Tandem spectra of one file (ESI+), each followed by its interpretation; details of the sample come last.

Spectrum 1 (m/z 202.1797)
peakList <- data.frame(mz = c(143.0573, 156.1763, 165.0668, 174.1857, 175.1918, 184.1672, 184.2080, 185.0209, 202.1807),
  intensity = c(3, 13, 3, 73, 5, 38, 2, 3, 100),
  annotation = c(NA, NA, NA, "C10H24NO+ loss of CO", NA, NA, NA, NA, "C11H24NO2+ precursor"))
ID: Likely formula C11H23NO2 ([M+H]+, ion C11H24NO2+). A better scan would help confirm this. RT 4.3 min.

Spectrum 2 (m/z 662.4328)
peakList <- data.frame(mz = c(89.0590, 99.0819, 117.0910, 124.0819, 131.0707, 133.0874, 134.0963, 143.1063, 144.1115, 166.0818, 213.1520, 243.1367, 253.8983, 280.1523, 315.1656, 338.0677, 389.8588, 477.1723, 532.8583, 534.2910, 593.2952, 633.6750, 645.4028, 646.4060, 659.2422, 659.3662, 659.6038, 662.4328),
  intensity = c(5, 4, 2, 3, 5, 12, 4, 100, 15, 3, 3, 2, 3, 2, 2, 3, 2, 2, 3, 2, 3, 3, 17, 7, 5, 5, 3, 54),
  annotation = c("C4H9O2+", NA, NA, NA, "C6H11O3+", NA, NA, "C8H15O2+", NA, NA, NA, NA, NA, NA, NA, NA, NA, NA, NA, NA, NA, NA, "C30H61O14+ loss of NH3", NA, NA, NA, NA, "C30H64NO14+ precursor"))
ID: Tentatively CCCCCC(=O)OCCOCCOCCOCCOCCOCCOCCOCCOCCOCCOCCOCCO (C30H60O14, [M+NH4]+). Likely class: Fatty Acyls. RT 4.4 min.
Ranked candidates for C30H60O14 [M+NH4]+: CCCCCC(=O)OCCOCCOCCOCCOCCOCCOCCOCCOCCOCCOCCOCCO: 0.67; other: 0.33

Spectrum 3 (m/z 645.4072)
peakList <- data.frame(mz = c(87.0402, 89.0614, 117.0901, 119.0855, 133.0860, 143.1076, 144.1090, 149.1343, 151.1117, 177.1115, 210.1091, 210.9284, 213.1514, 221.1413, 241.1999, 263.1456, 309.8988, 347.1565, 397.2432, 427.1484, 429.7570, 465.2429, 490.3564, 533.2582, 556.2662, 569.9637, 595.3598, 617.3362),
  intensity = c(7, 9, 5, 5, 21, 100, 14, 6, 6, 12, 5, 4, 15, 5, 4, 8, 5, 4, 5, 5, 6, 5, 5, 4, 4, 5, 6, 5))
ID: Tentative composition C30H61O14+. RT 4.4 min.

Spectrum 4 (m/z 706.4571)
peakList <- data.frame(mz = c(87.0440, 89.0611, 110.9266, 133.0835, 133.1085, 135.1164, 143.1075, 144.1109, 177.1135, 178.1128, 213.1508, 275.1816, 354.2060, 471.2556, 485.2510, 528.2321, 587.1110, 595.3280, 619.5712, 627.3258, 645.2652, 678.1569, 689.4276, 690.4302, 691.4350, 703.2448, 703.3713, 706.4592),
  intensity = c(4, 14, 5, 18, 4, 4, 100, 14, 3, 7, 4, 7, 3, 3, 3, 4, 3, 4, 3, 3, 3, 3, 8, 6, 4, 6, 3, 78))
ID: Tentative composition C32H68NO15+. RT 4.4 min.

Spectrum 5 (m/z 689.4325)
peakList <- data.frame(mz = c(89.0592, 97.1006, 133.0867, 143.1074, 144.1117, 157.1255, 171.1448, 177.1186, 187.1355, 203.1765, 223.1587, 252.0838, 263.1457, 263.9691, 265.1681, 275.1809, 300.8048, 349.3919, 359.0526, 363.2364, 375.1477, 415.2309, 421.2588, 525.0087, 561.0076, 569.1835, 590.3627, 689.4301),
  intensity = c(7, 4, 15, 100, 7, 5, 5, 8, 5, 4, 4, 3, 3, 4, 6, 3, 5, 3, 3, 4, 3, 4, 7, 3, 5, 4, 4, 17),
  annotation = c("C4H9O2+", "C7H13+", NA, "C8H15O2+", NA, NA, NA, NA, NA, NA, NA, NA, NA, NA, NA, NA, NA, NA, NA, "C18H35O7+", NA, NA, NA, NA, NA, NA, NA, "C32H65O15+ precursor"))
ID: Tentative composition C32H65O15+. Another ion of the same compound would help confirm this. RT 4.4 min.

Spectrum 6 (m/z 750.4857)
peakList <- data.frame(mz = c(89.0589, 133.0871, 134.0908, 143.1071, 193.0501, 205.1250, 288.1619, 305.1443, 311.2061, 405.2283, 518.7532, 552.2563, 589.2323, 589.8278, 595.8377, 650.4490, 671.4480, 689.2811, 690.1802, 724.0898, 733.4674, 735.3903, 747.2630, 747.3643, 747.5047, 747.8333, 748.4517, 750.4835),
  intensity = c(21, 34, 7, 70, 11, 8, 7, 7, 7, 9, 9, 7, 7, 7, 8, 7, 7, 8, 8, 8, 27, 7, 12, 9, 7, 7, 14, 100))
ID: Tentative composition C34H72NO16+. A better scan would help confirm this. RT 4.4 min.

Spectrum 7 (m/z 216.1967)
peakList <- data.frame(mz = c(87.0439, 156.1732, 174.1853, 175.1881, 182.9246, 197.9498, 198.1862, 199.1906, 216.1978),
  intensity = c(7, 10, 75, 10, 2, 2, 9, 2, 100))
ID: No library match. Formula candidates: C12H26NO2+ (score 0.60, explains 38%). Assuming C12H26NO2+: fragment formulas: 174.1853 C10H24NO+, 87.0439 C4H7O2+. Precursor loses H2O to 198.1862, C2H2O to 174.1853. RT 4.4 min.

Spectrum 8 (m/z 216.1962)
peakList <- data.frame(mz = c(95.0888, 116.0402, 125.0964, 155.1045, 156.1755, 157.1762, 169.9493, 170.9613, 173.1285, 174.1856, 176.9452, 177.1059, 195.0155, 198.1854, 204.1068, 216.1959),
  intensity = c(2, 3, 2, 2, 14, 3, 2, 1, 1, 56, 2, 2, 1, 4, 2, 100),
  annotation = c(NA, NA, NA, NA, NA, NA, NA, NA, NA, "C10H24NO+ loss of C2H2O", NA, NA, NA, "C12H24NO+ loss of H2O", NA, "C12H26NO2+ precursor"))
ID: Likely formula C12H25NO2 ([M+H]+, ion C12H26NO2+). A better scan would help confirm this. RT 4.4 min.

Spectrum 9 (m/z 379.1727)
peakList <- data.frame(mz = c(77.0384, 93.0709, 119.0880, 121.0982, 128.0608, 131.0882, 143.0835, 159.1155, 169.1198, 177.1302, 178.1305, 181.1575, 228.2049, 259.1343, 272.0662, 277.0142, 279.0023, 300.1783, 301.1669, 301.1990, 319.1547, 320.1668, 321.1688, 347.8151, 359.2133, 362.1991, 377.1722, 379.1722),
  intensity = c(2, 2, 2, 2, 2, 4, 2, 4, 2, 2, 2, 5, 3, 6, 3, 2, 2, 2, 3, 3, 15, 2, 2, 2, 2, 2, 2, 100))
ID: Tentative composition C18H28NaO7+. RT 4.4 min.

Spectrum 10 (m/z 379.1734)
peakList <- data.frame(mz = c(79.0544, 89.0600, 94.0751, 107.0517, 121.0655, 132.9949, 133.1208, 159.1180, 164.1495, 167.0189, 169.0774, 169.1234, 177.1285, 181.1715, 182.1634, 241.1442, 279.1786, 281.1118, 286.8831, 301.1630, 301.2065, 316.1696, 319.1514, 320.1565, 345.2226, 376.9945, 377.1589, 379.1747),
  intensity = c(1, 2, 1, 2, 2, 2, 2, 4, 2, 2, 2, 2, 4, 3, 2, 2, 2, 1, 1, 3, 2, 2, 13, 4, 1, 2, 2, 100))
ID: Tentative composition C18H28NaO7+. RT 4.5 min.

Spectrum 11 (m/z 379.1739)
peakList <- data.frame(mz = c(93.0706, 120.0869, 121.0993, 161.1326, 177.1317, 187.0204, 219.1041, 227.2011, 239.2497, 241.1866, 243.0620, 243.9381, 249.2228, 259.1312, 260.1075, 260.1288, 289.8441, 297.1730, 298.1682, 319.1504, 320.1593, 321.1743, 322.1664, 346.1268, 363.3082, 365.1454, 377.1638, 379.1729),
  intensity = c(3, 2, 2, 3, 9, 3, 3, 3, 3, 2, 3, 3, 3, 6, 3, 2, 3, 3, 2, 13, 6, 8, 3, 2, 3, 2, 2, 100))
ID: The ion is C18H28NaO7+. A better scan would help confirm this. RT 4.5 min.

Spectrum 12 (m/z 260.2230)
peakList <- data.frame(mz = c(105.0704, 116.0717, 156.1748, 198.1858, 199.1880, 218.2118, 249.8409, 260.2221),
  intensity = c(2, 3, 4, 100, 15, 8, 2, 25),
  annotation = c(NA, NA, "C10H22N+", "C12H24NO+ loss of C2H6O2", NA, "C12H28NO2+ loss of C2H2O", NA, "C14H30NO3+ precursor"))
ID: Tentatively N-[2-(2-hydroxyethoxy)ethyl]-N-octylacetamide, CCCCCCCCN(CCOCCO)C(C)=O or a related isomer (C14H29NO3, [M+H]+). RT 4.5 min.
Ranked candidates for C14H29NO3 [M+H]+: N-[2-(2-hydroxyethoxy)ethyl]-N-octylacetamide, CCCCCCCCN(CCOCCO)C(C)=O: 0.41; other: 0.59

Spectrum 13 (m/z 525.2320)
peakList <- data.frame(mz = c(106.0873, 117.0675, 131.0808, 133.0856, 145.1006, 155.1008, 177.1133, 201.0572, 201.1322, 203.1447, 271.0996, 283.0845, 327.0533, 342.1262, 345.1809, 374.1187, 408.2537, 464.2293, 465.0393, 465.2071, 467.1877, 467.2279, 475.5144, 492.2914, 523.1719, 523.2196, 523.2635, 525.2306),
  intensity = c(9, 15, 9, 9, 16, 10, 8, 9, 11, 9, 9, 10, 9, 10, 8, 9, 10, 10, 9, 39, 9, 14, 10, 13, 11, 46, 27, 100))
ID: Tentative composition C24H38NaO11+. A better scan would help confirm this. RT 4.5 min.

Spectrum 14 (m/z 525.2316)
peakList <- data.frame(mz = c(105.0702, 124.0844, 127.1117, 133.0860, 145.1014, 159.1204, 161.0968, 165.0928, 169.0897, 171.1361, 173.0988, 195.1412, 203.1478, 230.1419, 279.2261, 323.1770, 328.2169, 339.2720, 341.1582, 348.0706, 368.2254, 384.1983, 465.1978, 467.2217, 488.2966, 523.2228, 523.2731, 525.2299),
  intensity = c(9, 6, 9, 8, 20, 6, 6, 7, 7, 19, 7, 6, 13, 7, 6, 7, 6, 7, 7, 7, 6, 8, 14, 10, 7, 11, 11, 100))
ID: Tentative composition C24H38NaO11+. A better scan would help confirm this. RT 4.5 min.

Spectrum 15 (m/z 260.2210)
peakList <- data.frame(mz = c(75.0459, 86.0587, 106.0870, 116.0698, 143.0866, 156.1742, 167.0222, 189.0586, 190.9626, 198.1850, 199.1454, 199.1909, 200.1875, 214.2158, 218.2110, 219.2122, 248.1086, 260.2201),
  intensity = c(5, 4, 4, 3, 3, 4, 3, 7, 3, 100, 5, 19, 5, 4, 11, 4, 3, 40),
  annotation = c(NA, NA, "C4H12NO2+", NA, NA, NA, NA, NA, NA, "C12H24NO+ loss of C2H6O2", NA, NA, NA, NA, "C12H28NO2+ loss of C2H2O", NA, NA, "C14H30NO3+ precursor"))
ID: Likely formula C14H29NO3 ([M+H]+, ion C14H30NO3+). A better scan would help confirm this. RT 4.5 min.
Ranked candidates for C14H29NO3 [M+H]+: N-[2-(2-hydroxyethoxy)ethyl]decanamide, CCCCCCCCCC(=O)NCCOCCO: 0.14; N-[2-(2-hydroxyethoxy)ethyl]-N-octylacetamide, CCCCCCCCN(CCOCCO)C(C)=O: 0.05; N-[3-(2-hydroxyethoxy)propyl]nonanamide, CCCCCCCCC(=O)NCCCOCCO: 0.04; other: 0.77

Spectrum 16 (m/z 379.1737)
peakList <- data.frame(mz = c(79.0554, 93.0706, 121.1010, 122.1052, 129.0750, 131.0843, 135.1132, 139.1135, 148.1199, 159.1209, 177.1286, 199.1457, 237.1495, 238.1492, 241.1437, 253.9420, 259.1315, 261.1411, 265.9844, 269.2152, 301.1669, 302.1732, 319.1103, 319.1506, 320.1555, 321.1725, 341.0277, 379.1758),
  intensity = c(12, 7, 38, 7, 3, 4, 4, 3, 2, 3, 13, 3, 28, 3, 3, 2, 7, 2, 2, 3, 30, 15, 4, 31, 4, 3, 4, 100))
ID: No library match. No confident formula. Precursor loses C2H4O2 to 319.1506. Fragments with one fitting formula: 121.1010 C9H13+, 93.0706 C7H9+. RT 4.5 min.

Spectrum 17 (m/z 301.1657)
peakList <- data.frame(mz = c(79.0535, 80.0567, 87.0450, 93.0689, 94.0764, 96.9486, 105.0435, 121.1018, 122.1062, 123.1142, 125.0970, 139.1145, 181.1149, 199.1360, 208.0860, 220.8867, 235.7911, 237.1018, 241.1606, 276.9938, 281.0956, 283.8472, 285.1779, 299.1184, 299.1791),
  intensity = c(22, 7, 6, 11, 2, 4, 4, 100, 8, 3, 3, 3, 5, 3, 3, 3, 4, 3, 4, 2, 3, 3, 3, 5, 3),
  annotation = c("C6H7+", NA, NA, "C7H9+", NA, NA, NA, "C9H13+", NA, NA, NA, NA, NA, NA, NA, NA, NA, NA, NA, NA, NA, NA, NA, NA, NA))
ID: The ion is C15H25O6+. A better scan would help confirm this. RT 4.5 min.

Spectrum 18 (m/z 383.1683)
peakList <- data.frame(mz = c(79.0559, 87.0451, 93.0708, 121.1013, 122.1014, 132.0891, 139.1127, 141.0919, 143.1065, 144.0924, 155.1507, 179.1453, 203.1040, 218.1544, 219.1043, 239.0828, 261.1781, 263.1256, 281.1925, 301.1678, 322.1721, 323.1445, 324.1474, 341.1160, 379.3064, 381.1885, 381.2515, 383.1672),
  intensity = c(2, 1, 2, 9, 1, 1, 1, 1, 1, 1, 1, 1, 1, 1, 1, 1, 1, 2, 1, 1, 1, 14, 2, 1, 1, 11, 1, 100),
  annotation = c(NA, NA, NA, "C9H13+", NA, NA, NA, NA, "C8H15O2+", NA, NA, NA, "C11H16NaO2+", NA, NA, NA, NA, NA, NA, NA, NA, "C15H24NaO6+ loss of C2H4O2", NA, NA, NA, NA, NA, "C17H28NaO8+ precursor"))
ID: Tentative composition C17H28NaO8+. A better scan would help confirm this. RT 4.5 min.

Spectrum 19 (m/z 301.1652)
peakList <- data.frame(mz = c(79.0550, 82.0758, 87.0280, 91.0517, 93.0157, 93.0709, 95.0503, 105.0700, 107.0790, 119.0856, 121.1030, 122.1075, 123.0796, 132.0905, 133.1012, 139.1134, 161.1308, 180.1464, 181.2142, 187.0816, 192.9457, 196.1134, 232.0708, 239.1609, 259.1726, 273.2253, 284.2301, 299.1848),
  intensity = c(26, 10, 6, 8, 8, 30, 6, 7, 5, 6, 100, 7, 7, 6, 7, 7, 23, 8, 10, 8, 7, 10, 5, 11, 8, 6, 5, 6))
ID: The ion is C15H25O6+. A better scan would help confirm this. Much of the strong signal is not assigned to this ion. RT 4.6 min.

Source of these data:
Sample origin: Homo sapiens
MS platform: maXis impact HD
Material: stool (fecal swab)
Method: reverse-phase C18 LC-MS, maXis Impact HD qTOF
Extract: 90% ethanol-water
Dataset: American Gut Phase 1 - Metabolomics
Keywords: human, stool, fecal, metabolome
